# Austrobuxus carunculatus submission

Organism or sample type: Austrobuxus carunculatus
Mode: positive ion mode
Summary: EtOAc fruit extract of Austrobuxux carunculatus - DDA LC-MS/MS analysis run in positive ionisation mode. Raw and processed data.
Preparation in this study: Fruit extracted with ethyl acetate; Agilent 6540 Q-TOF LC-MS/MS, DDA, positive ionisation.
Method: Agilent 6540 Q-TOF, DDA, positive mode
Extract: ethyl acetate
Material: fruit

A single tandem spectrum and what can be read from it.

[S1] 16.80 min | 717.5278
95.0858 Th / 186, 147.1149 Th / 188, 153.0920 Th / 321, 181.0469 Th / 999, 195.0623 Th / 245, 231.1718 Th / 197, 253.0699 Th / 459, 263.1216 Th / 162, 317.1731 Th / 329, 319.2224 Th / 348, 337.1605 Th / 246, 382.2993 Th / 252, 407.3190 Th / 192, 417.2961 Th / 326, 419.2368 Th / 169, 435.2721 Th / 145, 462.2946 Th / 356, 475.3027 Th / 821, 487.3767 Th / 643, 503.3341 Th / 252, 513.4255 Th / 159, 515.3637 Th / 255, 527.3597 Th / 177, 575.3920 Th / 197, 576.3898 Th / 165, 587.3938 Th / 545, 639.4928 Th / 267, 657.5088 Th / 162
Ion formula probably C41H74NaO8+.
Fragment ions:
- 657.5088 = C41H69O6+ loss of H5NaO2
- 639.4928 = C39H68NaO5+ loss of C2H6O3
- 575.3920 = C32H56NaO7+
- 513.4255 = C32H58NaO3+
- 503.3341 = C28H48NaO6+
- 475.3027 = C26H44NaO6+
- 462.2946 = C25H43NaO6+•
- 417.2961 = C24H42NaO4+
- 337.1605 = C16H26NaO6+
- 253.0699 = C12H13O6+
- 231.1718 = C14H24NaO+
- 195.0623 = C8H12NaO4+
- 181.0469 = C7H10NaO4+
- 95.0858 = C7H11+
